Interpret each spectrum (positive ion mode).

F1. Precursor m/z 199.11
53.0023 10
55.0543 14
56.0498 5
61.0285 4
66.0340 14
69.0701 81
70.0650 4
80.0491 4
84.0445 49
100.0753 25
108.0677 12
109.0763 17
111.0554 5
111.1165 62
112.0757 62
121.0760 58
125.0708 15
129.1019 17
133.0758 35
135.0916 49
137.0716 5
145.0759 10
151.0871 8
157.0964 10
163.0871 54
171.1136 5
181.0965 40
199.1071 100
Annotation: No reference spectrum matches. Formula: undetermined. By mass alone: 145.0759 C9H9N2+, 133.0758 C8H9N2+, 121.0760 C7H9N2+, 111.1165 C8H15+, 69.0701 C5H9+, 56.0498 C3H6N+, 55.0543 C4H7+. Observed at 425 s.

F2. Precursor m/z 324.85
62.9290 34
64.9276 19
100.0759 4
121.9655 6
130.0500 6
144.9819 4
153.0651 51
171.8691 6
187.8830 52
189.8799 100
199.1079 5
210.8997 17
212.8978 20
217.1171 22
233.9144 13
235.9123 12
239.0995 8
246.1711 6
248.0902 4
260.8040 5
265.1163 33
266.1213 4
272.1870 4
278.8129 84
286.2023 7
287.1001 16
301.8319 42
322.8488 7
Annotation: Likely inorganic or metal-containing ion. (p = 0.80). Observed at 425 s.

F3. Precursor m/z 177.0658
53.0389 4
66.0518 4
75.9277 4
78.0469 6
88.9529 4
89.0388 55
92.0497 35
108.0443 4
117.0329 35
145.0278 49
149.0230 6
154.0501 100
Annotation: The ion at 89.0388 would be the monomer if this is a proton-bound dimer. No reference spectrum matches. Formula: undetermined. By mass alone: 92.0497 C6H6N+, 89.0388 C7H5+. Observed at 426 s.

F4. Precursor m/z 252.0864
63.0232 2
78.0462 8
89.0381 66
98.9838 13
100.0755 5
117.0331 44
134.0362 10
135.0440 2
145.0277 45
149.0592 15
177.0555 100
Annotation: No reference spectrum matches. Formula: undetermined. By mass alone: 100.0755 C5H10NO+, 89.0381 C7H5+. Observed at 426 s.

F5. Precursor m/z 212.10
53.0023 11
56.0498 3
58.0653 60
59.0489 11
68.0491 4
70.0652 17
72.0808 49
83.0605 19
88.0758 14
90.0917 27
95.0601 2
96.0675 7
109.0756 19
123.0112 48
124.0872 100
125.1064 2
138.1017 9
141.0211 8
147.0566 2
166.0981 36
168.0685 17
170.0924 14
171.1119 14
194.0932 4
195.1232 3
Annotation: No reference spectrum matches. Formula: undetermined. By mass alone: 170.0924 C7H12N3O2+, 90.0917 C4H12NO+, 88.0758 C4H10NO+, 83.0605 C4H7N2+, 72.0808 C4H10N+, 70.0652 C4H8N+, 59.0489 C3H7O+, 58.0653 C3H8N+. Observed at 426 s.

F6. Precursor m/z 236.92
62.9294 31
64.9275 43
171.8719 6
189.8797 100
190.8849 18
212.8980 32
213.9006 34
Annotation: Likely inorganic or metal-containing ion. (p = 0.80). Observed at 426 s.

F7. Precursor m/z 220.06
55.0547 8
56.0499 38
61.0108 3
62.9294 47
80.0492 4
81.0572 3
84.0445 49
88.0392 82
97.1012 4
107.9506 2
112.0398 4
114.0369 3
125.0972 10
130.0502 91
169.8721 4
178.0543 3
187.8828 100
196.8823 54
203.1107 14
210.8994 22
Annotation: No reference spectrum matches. Formula: undetermined. By mass alone: 130.0502 C5H8NO3+, 88.0392 C3H6NO2+, 84.0445 C4H6NO+, 56.0499 C3H6N+, 55.0547 C4H7+. Observed at 427 s.

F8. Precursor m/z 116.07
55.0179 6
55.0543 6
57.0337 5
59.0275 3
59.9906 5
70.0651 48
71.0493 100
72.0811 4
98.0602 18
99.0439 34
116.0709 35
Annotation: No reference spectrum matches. Formula: undetermined. By mass alone: 99.0439 C5H7O2+, 98.0602 C5H8NO+, 71.0493 C4H7O+, 70.0651 C4H8N+, 57.0337 C3H5O+, 55.0543 C4H7+, 55.0179 C3H3O+. Observed at 428 s.

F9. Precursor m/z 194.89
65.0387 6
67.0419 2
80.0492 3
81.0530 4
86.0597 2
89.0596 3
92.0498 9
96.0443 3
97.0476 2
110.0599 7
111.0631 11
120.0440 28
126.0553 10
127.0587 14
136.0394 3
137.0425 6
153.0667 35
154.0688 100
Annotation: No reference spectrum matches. Formula: undetermined. Observed at 428 s.

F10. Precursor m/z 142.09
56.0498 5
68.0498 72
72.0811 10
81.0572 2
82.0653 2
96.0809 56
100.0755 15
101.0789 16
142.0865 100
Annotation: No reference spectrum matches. Formula: undetermined. Observed at 428 s.

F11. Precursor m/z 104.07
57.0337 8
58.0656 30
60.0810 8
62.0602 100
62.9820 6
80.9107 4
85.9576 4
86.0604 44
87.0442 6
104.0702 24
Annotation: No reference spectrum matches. Formula: undetermined. By mass alone: 87.0442 C4H7O2+, 86.0604 C4H8NO+, 62.0602 C2H8NO+, 60.0810 C3H10N+, 58.0656 C3H8N+, 57.0337 C3H5O+. Observed at 429 s.

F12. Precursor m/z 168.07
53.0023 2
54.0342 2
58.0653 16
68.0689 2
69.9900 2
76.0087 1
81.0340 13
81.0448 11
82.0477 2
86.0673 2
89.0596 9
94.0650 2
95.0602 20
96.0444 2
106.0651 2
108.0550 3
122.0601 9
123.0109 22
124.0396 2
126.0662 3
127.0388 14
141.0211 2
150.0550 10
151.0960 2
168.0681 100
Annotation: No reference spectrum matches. Formula: undetermined. By mass alone: 106.0651 C7H8N+, 95.0602 C5H7N2+, 94.0650 C6H8N+, 89.0596 C4H9O2+, 58.0653 C3H8N+. Observed at 429 s.

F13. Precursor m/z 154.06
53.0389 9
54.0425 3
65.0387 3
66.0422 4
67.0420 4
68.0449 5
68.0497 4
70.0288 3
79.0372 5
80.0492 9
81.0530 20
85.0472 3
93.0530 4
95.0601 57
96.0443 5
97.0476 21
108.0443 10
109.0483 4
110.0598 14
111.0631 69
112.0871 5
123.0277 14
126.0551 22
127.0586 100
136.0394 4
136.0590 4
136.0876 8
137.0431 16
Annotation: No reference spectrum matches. Formula: undetermined. By mass alone: 126.0551 C6H8NO2+, 110.0598 C6H8NO+, 108.0443 C6H6NO+, 95.0601 C5H7N2+, 80.0492 C5H6N+, 53.0389 C4H5+. Observed at 429 s.

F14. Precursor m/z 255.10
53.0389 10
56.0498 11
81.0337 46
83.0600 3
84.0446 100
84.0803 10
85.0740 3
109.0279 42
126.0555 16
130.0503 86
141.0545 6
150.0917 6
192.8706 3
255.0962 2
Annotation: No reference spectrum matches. Formula: undetermined. By mass alone: 150.0917 C9H12NO+, 141.0545 C7H9O3+, 84.0446 C4H6NO+, 81.0337 C5H5O+, 56.0498 C3H6N+, 53.0389 C4H5+. Observed at 430 s.

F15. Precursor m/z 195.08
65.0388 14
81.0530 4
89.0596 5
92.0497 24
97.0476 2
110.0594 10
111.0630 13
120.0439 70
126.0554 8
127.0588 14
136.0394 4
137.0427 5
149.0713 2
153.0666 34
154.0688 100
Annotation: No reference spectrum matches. Formula: undetermined. By mass alone: 89.0596 C4H9O2+, 65.0388 C5H5+. Observed at 431 s.

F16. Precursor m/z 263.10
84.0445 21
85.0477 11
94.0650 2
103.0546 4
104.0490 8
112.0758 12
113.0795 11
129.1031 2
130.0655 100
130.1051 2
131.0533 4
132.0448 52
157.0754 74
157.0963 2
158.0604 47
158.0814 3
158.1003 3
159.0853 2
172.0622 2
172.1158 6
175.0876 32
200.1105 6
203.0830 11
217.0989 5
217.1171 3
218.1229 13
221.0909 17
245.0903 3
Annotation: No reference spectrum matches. Formula: undetermined. By mass alone: 112.0758 C6H10NO+, 84.0445 C4H6NO+. Observed at 431 s.

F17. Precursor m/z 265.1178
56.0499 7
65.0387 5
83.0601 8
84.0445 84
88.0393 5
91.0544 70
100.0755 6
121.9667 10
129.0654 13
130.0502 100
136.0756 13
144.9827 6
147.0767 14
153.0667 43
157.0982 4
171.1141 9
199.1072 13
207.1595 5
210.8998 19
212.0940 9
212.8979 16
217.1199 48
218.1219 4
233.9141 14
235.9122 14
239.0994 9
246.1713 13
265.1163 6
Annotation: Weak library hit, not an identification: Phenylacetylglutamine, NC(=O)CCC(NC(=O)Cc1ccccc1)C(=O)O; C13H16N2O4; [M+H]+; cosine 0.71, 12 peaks. Formula: undetermined. By mass alone: 147.0767 C5H11N2O3+, 136.0756 C8H10NO+, 130.0502 C5H8NO3+, 100.0755 C5H10NO+, 91.0544 C7H7+, 84.0445 C4H6NO+, 83.0601 C4H7N2+, 56.0499 C3H6N+. Observed at 432 s.

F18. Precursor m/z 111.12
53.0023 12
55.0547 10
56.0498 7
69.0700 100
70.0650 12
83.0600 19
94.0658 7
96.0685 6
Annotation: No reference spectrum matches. Formula: undetermined. Observed at 432 s.

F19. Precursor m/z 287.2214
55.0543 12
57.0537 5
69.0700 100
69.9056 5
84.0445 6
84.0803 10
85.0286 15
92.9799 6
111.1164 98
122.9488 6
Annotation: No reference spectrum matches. Formula: undetermined. By mass alone: 111.1164 C8H15+, 85.0286 C4H5O2+, 84.0445 C4H6NO+, 69.0700 C5H9+, 55.0543 C4H7+. Observed at 432 s.

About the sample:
Organism or sample type: Homo sapiens
MS platform: Q Exactive
This injection: extract: chloroform/methanol/water (1:3:1); smoking: NonSmoker; material: urine; method: pHILIC, Q Exactive, positive mode MS/MS; clinical group: resistant hypertension patients
Title: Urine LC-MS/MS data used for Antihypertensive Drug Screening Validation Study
